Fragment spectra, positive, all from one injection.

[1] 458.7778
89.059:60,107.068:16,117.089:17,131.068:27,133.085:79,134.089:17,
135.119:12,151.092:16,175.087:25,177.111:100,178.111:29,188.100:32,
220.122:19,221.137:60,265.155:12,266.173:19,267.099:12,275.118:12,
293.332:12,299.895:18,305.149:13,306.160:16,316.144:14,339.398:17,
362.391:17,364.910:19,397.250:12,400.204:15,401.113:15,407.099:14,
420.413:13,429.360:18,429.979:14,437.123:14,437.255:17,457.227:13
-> Low-mass fragments fit 135.119 C10H15+, 89.059 C4H9O2+. Possible markers: 89.059 (polyethylene glycol unit). Elutes at 202 s.

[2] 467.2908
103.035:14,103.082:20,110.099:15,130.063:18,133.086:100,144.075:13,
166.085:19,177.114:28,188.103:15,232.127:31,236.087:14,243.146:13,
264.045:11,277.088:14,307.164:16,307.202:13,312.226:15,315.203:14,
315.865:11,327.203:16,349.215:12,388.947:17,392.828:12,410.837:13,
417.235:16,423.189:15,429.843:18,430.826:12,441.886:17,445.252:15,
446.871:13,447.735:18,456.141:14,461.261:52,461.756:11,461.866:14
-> Tentative composition C22H43O10+. A better scan would help confirm this. Much of the strong signal is not assigned to this ion. Elutes at 203 s.

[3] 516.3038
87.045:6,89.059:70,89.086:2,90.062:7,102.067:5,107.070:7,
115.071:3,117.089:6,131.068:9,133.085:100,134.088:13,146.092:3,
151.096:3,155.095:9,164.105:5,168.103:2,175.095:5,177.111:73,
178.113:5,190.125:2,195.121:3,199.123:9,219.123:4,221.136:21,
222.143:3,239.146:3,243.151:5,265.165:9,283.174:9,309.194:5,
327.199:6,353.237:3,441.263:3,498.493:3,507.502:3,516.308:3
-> Low-mass fragments fit 107.070 C4H11O3+, 89.059 C4H9O2+, 87.045 C4H7O2+. Possible markers: 89.059 (polyethylene glycol unit). Elutes at 209 s.

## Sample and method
Source: Homo sapiens
Instrument: maXis
Method: C18 reverse phase, ESI positive, maXis
Material: facial skin swab
Extract: ethanol-water 1:1
Clinical group: healthy
Study: Shiseido skin samples
